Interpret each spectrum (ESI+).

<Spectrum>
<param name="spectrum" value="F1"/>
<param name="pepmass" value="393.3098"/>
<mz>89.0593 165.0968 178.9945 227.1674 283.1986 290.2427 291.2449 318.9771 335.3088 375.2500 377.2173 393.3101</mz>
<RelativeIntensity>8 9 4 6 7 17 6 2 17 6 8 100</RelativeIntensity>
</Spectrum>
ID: Tentative composition C21H42N2NaO3+. This scan alone may not settle the call. Elutes at 5.3 min.

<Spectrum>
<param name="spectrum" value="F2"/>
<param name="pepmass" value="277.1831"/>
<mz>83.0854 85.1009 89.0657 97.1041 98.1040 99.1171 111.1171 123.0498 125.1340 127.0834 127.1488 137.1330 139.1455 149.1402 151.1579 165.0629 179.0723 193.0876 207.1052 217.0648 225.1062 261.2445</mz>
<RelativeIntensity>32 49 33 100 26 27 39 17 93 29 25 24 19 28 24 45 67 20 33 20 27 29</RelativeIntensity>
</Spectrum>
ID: Tentative composition C14H29O3S+. This scan alone may not settle the call. Much of the strong signal is not assigned to this ion. Elutes at 5.1 min.

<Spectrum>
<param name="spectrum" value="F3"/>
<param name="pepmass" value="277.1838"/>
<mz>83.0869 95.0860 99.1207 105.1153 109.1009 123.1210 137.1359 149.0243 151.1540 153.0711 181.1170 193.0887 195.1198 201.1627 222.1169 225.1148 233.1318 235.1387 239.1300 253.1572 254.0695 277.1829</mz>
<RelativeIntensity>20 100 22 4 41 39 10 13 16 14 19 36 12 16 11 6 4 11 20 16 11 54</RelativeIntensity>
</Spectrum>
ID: Tentative composition C14H29O3S+. This scan alone may not settle the call. Elutes at 5.3 min.

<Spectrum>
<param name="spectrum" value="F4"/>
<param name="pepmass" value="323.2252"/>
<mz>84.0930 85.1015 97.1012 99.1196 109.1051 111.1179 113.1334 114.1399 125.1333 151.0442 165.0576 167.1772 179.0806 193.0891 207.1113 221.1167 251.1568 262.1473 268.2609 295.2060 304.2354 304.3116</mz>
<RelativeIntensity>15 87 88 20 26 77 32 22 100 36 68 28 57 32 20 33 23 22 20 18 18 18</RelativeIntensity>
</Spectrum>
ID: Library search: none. Ranked ion formulas (unconfirmed): C16H35O4S+ (50% of fragment height). By mass alone: 125.1333 C9H17+, 113.1334 C8H17+, 111.1179 C8H15+, 97.1012 C7H13+, 85.1015 C6H13+. Elutes at 5.2 min.

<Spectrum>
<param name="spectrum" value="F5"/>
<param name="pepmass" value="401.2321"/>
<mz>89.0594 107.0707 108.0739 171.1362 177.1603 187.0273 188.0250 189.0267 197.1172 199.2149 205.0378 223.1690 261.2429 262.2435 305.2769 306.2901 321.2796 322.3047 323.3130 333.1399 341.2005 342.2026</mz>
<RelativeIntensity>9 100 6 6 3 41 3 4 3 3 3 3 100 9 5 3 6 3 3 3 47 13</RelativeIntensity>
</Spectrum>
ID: Tentative composition C24H33O5+. This scan alone may not settle the call. Much of the strong signal is not assigned to this ion. Elutes at 5.1 min.

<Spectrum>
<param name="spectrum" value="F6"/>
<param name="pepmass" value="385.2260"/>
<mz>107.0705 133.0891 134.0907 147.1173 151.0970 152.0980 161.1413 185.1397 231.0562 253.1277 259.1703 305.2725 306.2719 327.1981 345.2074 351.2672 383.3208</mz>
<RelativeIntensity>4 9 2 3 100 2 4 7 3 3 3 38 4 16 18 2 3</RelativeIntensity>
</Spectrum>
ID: Tentatively 2-[2-(2-undecoxyethoxy)ethoxy]ethyl hydrogen sulfate, CCCCCCCCCCCOCCOCCOCCOS(=O)(=O)O or a related isomer (C17H36O7S, [M+H]+). Class: Organic sulfuric acids and derivatives. This scan alone may not settle the call. (p = 0.61). Elutes at 5.2 min.
Assigned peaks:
- m/z 151.0970 C6H15O4+
- m/z 107.0705 C4H11O3+
Ranked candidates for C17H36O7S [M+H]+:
- 2-[2-(2-undecoxyethoxy)ethoxy]ethyl hydrogen sulfate, CCCCCCCCCCCOCCOCCOCCOS(=O)(=O)O: 0.61
- none of these: 0.39

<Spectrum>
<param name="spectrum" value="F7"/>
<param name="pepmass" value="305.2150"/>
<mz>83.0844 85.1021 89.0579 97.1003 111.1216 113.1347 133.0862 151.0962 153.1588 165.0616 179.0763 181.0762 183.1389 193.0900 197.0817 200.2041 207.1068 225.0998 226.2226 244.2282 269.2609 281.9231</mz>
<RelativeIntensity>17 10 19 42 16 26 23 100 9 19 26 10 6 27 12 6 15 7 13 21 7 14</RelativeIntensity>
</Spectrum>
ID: Tentative composition C16H33O3S+. This scan alone may not settle the call. Much of the strong signal is not assigned to this ion. Elutes at 5.3 min.

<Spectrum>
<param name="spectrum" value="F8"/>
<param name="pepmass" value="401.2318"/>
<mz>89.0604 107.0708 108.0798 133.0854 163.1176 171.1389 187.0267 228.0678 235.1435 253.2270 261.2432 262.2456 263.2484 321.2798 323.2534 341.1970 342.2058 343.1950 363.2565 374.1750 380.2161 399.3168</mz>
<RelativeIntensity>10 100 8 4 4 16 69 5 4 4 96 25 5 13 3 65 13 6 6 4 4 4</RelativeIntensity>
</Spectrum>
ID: Tentative composition C24H33O5+. This scan alone may not settle the call. Much of the strong signal is not assigned to this ion. Elutes at 5.1 min.

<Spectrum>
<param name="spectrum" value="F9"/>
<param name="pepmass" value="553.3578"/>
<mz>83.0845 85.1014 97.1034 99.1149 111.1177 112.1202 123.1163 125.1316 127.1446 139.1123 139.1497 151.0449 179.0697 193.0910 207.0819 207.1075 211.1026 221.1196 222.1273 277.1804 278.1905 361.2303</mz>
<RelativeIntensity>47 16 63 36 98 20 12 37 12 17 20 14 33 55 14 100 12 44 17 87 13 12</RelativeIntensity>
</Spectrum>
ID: The ion at 277.1804 would be the monomer if this is a proton-bound dimer. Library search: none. Formula: undetermined. By mass alone: 139.1123 C9H15O+, 125.1316 C9H17+, 123.1163 C9H15+, 111.1177 C8H15+, 85.1014 C6H13+, 83.0845 C6H11+. Elutes at 5.1 min.

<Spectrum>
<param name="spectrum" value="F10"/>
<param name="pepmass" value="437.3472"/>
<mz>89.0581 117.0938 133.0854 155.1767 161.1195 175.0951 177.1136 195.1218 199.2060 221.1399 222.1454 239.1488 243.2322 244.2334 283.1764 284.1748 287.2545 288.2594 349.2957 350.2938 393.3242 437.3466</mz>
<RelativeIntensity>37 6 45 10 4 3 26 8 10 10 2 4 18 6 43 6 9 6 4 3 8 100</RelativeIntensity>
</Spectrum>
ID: Likely formula C23H48O7 ([M+H]+, ion C23H49O7+). This scan alone may not settle the call. (p = 0.77). Elutes at 5.5 min.
Assigned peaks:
- m/z 437.3466 C23H49O7+ precursor
- m/z 349.2957 C19H41O5+ loss of C4H8O2
- m/z 283.1764 C12H27O7+
- m/z 243.2322 C15H31O2+
- m/z 239.1488 C10H23O6+
- m/z 199.2060 C13H27O+
- m/z 195.1218 C8H19O5+
- m/z 175.0951 C8H15O4+
- m/z 133.0854 C6H13O3+
Ranked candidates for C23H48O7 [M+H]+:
- CCCCCCCCCCCOCCOCCOCCOCCOCCOCCO: 0.27
- CCCCCCCCCCCCOCC(O)COCCOCCOCCOCCO: 0.05
- CCCCCCC(CCCC)OCCOCCOCCOCCOCCOCCO: 0.03
- CCCCCCOCCOCCOCCOCCOCCOCCOCCCCC: 0.03
- none of these: 0.62

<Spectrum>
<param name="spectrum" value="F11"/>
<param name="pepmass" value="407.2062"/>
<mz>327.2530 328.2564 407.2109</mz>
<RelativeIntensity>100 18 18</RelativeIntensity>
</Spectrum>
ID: The ion is C17H36NaO7S+. This scan alone may not settle the call. Elutes at 5.3 min.

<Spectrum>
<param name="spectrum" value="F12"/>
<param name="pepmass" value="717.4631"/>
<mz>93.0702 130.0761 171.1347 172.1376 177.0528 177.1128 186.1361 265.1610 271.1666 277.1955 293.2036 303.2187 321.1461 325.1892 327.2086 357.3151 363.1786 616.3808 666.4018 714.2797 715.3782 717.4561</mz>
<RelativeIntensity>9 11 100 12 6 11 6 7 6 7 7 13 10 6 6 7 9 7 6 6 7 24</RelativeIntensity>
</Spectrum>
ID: Tentative composition C34H69O15+. This scan alone may not settle the call. Much of the strong signal is not assigned to this ion. Elutes at 5.1 min.

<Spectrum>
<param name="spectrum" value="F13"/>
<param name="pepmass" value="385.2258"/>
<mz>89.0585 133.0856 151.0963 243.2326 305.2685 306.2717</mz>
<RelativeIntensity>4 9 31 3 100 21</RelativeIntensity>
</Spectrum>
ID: Tentatively 2-[2-(2-undecoxyethoxy)ethoxy]ethyl hydrogen sulfate, CCCCCCCCCCCOCCOCCOCCOS(=O)(=O)O or a related isomer (C17H36O7S, [M+H]+). Class: Organic sulfuric acids and derivatives. (p = 0.62). Elutes at 5.4 min.
Assigned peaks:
- m/z 305.2685 C17H37O4+ loss of SO3
- m/z 151.0963 C6H15O4+
- m/z 133.0856 C6H13O3+
Ranked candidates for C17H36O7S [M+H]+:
- 2-[2-(2-undecoxyethoxy)ethoxy]ethyl hydrogen sulfate, CCCCCCCCCCCOCCOCCOCCOS(=O)(=O)O: 0.62
- none of these: 0.38

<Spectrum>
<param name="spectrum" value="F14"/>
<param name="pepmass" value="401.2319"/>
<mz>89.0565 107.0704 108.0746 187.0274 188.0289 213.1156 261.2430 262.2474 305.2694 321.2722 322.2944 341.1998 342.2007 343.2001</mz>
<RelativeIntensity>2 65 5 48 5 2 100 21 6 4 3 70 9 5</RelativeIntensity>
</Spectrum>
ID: Tentative composition C24H33O5+. This scan alone may not settle the call. Much of the strong signal is not assigned to this ion. Elutes at 5.1 min.

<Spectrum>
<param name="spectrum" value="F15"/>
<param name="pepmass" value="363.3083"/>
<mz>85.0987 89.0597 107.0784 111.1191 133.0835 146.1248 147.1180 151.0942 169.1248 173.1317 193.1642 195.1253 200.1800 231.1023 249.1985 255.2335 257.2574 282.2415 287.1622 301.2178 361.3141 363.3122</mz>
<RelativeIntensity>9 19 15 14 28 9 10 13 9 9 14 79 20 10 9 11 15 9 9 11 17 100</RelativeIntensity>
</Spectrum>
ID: The ion is C20H43O5+. This scan alone may not settle the call. Much of the strong signal is not assigned to this ion. Elutes at 5.7 min.

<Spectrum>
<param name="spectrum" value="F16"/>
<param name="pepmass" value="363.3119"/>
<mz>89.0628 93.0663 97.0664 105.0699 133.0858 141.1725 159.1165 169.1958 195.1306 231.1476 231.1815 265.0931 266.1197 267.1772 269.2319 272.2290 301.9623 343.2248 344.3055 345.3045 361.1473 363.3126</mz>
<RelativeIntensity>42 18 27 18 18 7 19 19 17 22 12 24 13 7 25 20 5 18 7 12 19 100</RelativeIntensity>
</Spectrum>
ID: Tentative composition C20H43O5+. This scan alone may not settle the call. Much of the strong signal is not assigned to this ion. Elutes at 5.7 min.

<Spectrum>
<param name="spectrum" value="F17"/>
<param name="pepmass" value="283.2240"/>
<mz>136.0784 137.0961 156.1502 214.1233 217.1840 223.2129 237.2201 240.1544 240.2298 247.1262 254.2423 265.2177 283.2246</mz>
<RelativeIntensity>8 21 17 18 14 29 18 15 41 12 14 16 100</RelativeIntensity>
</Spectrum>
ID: Tentative composition C15H32NaO3+. Another ion of the same compound would help confirm this. Elutes at 5.2 min.

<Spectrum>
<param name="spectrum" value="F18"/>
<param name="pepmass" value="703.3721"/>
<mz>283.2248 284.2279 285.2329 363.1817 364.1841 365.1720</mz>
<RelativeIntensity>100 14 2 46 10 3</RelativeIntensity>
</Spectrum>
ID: Tentative composition C30H64NaO12S2+. (p = 0.86). Elutes at 5.2 min.
Ranked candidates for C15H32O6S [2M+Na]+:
- 2-(2-undecoxyethoxy)ethyl hydrogen sulfate, CCCCCCCCCCCOCCOCCOS(=O)(=O)O: 0.30
- (2-dodecoxy-3-hydroxypropyl) hydrogen sulfate, CCCCCCCCCCCCOC(CO)COS(=O)(=O)O: 0.07
- (3-dodecoxy-2-hydroxypropyl) hydrogen sulfate, CCCCCCCCCCCCOCC(O)COS(=O)(=O)O: 0.05
- none of these: 0.58

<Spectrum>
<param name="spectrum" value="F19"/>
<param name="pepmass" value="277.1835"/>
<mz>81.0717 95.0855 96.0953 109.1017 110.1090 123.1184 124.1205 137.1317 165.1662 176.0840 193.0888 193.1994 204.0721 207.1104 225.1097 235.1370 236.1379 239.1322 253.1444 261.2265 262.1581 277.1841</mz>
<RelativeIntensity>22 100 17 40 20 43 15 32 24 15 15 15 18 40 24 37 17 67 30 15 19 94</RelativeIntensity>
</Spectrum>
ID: Tentative composition C14H29O3S+. This scan alone may not settle the call. Elutes at 5.2 min.

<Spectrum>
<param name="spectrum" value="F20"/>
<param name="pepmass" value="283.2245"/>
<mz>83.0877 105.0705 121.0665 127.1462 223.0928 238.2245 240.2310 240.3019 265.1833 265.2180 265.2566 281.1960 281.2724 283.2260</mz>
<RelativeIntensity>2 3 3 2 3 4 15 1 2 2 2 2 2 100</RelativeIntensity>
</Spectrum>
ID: The ion is C15H32NaO3+. Another ion of the same compound would help confirm this. Elutes at 5.1 min.

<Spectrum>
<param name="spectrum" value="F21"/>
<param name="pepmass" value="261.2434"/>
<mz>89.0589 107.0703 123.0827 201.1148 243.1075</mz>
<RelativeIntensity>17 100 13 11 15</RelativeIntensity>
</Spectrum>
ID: Tentative composition C15H33O3+. (p = 0.57). Elutes at 5.1 min.
Assigned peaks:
- m/z 107.0703 C4H11O3+

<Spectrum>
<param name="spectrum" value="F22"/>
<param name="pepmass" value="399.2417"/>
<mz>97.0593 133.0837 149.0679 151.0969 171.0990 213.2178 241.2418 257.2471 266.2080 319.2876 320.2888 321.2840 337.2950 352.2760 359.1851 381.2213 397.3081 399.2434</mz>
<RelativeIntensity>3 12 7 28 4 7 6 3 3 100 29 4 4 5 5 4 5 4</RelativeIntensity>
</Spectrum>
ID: Tentative composition C18H39O7S+. This scan alone may not settle the call. Much of the strong signal is not assigned to this ion. Elutes at 5.6 min.

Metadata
Sample origin: Homo sapiens
Instrument: maXis
Preparation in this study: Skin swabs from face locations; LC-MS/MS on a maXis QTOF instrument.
This injection: time: day 14, 24 hours after use; treatment: Colgate facial cleanser; material: facial skin swab
Study: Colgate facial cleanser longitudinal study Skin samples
